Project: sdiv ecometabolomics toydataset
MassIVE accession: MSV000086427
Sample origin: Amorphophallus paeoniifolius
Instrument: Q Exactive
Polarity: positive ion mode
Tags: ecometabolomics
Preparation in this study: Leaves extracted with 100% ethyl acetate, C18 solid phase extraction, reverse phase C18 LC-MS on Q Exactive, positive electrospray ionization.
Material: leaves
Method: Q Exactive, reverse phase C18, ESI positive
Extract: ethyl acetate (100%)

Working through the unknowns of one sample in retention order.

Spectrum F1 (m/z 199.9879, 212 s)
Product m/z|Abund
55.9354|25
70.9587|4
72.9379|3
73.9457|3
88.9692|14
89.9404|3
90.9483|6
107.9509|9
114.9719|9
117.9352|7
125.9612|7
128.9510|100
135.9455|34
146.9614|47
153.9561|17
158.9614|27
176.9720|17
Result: Reads as inorganic or metal-containing ion. (p = 0.80)

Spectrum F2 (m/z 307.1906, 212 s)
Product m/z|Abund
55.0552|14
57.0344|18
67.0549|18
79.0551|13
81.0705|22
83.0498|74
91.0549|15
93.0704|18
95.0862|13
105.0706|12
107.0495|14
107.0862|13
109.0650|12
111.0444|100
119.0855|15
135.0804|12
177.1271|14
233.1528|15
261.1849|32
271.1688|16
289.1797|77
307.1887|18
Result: A weak lead: FA 18:5;O2, C18H26O4, [M+H]+. (p = 0.51).
Peaks: 55.0552 = C4H7+; 57.0344 = C3H5O+; 67.0549 = C5H7+; 79.0551 = C6H7+; 81.0705 = C6H9+; 83.0498 = C5H7O+; 91.0549 = C7H7+; 93.0704 = C7H9+; 95.0862 = C7H11+; 105.0706 = C8H9+; 107.0495 = C7H7O+; 107.0862 = C8H11+; 109.0650 = C7H9O+; 111.0444 = C6H7O2+; 119.0855 = C9H11+; 135.0804 = C9H11O+; 177.1271 = C12H17O+; 233.1528 = C15H21O2+ loss of C3H6O2; 261.1849 = C17H25O2+ loss of CH2O2; 271.1688 = C18H23O2+ loss of 2 H2O; 289.1797 = C18H25O3+ loss of H2O; 307.1887 = precursor

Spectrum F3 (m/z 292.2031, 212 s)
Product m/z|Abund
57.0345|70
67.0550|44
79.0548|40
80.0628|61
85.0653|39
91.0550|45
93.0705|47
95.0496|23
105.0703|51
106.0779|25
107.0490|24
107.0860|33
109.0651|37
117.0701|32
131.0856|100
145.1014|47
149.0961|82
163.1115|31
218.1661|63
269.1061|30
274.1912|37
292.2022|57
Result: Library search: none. Tentative formulas, best first: C16H26N3O2+, score 0.80. Top candidate: [M+H]+ of C16H25N3O2. Assuming C16H26N3O2+: fragment formulas: 274.1912 C16H24N3O+, 218.1661 C13H20N3+, 163.1115 C11H15O+, 149.0961 C10H13O+, 145.1014 C11H13+, 131.0856 C10H11+, 117.0701 C9H9+, 109.0651 C7H9O+, 107.0860 C8H11+, 107.0490 C7H7O+, 105.0703 C8H9+, 95.0496 C6H7O+, 93.0705 C7H9+, 91.0550 C7H7+, 85.0653 C5H9O+, 79.0548 C6H7+, 67.0550 C5H7+, 57.0345 C3H5O+. Losses from the precursor: H2O to 274.1912.

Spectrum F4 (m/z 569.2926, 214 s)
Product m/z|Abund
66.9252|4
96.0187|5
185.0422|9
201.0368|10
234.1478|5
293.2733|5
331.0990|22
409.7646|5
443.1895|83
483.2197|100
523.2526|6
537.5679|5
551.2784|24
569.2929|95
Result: C27H46NaO11+; most likely C27H46O11 as [M+Na]+. No structure assigned. This ion alone may not settle the call. (p = 0.75).
Peaks: 185.0422 = C6H10NaO5+; 201.0368 = C6H10NaO6+; 331.0990 = C12H20NaO9+; 523.2526 = C25H40NaO10+ loss of C2H6O; 569.2929 = precursor

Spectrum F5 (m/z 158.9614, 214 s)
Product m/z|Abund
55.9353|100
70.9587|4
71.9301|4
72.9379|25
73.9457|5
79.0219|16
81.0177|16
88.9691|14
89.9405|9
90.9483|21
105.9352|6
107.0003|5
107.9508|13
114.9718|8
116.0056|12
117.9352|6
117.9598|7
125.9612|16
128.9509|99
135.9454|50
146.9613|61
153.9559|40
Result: Reads as inorganic or metal-containing ion. (p = 0.80)

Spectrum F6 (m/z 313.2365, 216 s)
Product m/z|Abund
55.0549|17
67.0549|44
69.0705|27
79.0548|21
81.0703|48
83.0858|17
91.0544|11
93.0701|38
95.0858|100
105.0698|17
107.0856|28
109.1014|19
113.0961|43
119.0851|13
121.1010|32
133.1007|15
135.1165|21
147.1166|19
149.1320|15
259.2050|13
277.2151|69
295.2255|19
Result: A weak lead: FA 18:1;O3, C18H34O5, [M+H-H2O]+. (p = 0.51).
Peaks: 55.0549 = C4H7+; 67.0549 = C5H7+; 69.0705 = C5H9+; 79.0548 = C6H7+; 81.0703 = C6H9+; 83.0858 = C6H11+; 91.0544 = C7H7+; 93.0701 = C7H9+; 95.0858 = C7H11+; 105.0698 = C8H9+; 107.0856 = C8H11+; 109.1014 = C8H13+; 113.0961 = C7H13O+; 119.0851 = C9H11+; 121.1010 = C9H13+; 133.1007 = C10H13+; 135.1165 = C10H15+; 147.1166 = C11H15+; 149.1320 = C11H17+; 259.2050 = C18H27O+ loss of 3 H2O; 277.2151 = C18H29O2+ loss of 2 H2O; 295.2255 = C18H31O3+ loss of H2O

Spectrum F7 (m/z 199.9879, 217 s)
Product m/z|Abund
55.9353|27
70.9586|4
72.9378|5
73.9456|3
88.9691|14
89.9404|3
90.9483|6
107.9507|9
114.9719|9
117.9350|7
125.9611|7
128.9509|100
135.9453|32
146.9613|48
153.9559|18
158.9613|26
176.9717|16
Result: Reads as inorganic or metal-containing ion. (p = 0.80)

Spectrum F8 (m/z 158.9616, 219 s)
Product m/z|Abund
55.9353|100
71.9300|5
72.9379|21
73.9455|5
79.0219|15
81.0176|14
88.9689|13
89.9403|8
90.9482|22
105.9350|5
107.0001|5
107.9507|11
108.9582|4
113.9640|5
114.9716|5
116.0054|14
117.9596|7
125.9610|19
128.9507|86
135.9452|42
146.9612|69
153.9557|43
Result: Reads as inorganic or metal-containing ion. (p = 0.80)

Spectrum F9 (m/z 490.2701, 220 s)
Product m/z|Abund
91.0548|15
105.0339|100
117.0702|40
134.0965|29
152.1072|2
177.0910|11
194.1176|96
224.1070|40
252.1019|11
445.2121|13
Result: Ion formula probably C29H36N3O4+. (p = 0.80).
Peaks: 91.0548 = C7H7+; 105.0339 = C7H5O+; 117.0702 = C9H9+; 134.0965 = C9H12N+; 177.0910 = C11H13O2+; 194.1176 = C11H16NO2+; 224.1070 = C15H14NO+; 252.1019 = C16H14NO2+; 445.2121 = C27H29N2O4+ loss of C2H7N

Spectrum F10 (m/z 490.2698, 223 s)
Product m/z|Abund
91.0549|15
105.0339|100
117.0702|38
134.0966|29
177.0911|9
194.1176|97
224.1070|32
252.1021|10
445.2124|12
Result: Ion formula probably C29H36N3O4+. (p = 0.80).
Peaks: 91.0549 = C7H7+; 105.0339 = C7H5O+; 117.0702 = C9H9+; 134.0966 = C9H12N+; 177.0911 = C11H13O2+; 194.1176 = C11H16NO2+; 224.1070 = C15H14NO+; 252.1021 = C16H14NO2+; 445.2124 = C27H29N2O4+ loss of C2H7N

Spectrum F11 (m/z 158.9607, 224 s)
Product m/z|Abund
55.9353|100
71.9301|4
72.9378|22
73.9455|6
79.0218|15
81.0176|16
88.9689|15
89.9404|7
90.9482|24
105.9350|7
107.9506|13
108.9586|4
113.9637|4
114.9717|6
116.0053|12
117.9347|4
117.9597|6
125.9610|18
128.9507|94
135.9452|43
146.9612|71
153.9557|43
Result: Reads as inorganic or metal-containing ion. (p = 0.80)

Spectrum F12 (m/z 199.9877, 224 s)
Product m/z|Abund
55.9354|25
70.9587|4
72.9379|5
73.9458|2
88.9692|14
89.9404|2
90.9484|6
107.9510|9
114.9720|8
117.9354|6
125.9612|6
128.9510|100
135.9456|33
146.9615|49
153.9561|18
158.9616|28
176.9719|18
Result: Reads as inorganic or metal-containing ion. (p = 0.80)

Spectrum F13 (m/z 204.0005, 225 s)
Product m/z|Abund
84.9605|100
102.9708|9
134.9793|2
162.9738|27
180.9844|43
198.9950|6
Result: Reads as inorganic or metal-containing ion. (p = 0.80)

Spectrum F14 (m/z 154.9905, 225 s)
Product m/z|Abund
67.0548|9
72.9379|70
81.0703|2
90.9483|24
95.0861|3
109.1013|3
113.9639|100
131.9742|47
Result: Reads as inorganic or metal-containing ion. (p = 0.80)

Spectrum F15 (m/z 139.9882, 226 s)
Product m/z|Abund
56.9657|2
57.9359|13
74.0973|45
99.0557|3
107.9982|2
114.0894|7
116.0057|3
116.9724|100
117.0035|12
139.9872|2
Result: Reads as inorganic or metal-containing ion. This scan alone may not settle the call. (p = 0.78)

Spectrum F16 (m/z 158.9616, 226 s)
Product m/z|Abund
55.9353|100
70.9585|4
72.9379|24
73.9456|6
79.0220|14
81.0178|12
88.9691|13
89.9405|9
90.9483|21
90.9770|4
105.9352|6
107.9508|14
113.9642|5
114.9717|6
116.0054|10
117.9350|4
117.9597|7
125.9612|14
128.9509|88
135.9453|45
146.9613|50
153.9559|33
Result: Reads as inorganic or metal-containing ion. (p = 0.80)

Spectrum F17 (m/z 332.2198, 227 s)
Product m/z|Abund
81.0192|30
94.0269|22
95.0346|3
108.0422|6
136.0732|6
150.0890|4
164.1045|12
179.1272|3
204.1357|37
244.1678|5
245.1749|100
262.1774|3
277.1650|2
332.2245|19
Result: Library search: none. Tentative formulas, best first: C15H30N3O5+, score 0.11.

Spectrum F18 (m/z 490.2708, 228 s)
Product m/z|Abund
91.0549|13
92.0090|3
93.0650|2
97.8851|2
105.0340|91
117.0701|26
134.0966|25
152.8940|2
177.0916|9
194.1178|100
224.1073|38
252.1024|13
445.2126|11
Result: Ion formula probably C29H36N3O4+. (p = 0.80).
Peaks: 91.0549 = C7H7+; 105.0340 = C7H5O+; 117.0701 = C9H9+; 134.0966 = C9H12N+; 177.0916 = C11H13O2+; 194.1178 = C11H16NO2+; 224.1073 = C15H14NO+; 252.1024 = C16H14NO2+; 445.2126 = C27H29N2O4+ loss of C2H7N

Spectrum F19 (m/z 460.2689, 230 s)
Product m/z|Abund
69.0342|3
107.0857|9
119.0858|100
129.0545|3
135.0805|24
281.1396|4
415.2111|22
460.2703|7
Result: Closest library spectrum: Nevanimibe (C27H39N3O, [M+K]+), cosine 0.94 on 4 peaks; too weak to name it. Tentative formulas, best first: C26H38NO6+, score 0.38. Losses from the precursor: C2H7N to 415.2111.

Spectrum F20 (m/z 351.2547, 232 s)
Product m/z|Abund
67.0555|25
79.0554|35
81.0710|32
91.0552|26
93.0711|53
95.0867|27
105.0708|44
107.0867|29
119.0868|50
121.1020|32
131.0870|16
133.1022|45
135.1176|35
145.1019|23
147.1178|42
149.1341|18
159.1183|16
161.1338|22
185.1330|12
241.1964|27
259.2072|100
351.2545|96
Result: C21H35O4+; most likely C21H34O4 as [M+H]+. No structure assigned. (p = 0.93).
Peaks: 67.0555 = C5H7+; 79.0554 = C6H7+; 81.0710 = C6H9+; 91.0552 = C7H7+; 93.0711 = C7H9+; 95.0867 = C7H11+; 105.0708 = C8H9+; 107.0867 = C8H11+; 119.0868 = C9H11+; 121.1020 = C9H13+; 131.0870 = C10H11+; 133.1022 = C10H13+; 135.1176 = C10H15+; 145.1019 = C11H13+; 147.1178 = C11H15+; 149.1341 = C11H17+; 159.1183 = C12H15+; 161.1338 = C12H17+; 185.1330 = C14H17+; 241.1964 = C18H25+; 259.2072 = C18H27O+ loss of C3H8O3; 351.2545 = precursor

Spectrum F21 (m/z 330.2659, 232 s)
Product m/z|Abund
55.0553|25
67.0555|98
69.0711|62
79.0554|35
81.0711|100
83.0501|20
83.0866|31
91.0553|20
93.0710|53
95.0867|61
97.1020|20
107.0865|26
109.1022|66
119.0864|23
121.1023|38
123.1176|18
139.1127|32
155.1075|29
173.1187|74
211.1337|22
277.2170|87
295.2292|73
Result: C18H36NO4+; most likely C18H32O4 as [M+NH4]+. No structure assigned. This scan alone may not settle the call. (p = 0.86).
Peaks: 55.0553 = C4H7+; 67.0555 = C5H7+; 69.0711 = C5H9+; 79.0554 = C6H7+; 81.0711 = C6H9+; 83.0501 = C5H7O+; 83.0866 = C6H11+; 91.0553 = C7H7+; 93.0710 = C7H9+; 95.0867 = C7H11+; 97.1020 = C7H13+; 107.0865 = C8H11+; 109.1022 = C8H13+; 119.0864 = C9H11+; 121.1023 = C9H13+; 123.1176 = C9H15+; 139.1127 = C9H15O+; 155.1075 = C9H15O2+; 173.1187 = C9H17O3+; 277.2170 = C18H29O2+ loss of 2 H2O + NH3; 295.2292 = C18H31O3+ loss of H2O + NH3

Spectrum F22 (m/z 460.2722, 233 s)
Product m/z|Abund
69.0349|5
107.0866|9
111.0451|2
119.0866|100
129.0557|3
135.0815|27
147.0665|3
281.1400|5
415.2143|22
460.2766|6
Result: Ion formula probably C26H38NO6+. This scan alone may not settle the call. (p = 0.64).
Peaks: 69.0349 = C4H5O+; 107.0866 = C8H11+; 119.0866 = C9H11+; 135.0815 = C9H11O+; 281.1400 = C15H21O5+; 415.2143 = C24H31O6+ loss of C2H7N; 460.2766 = precursor
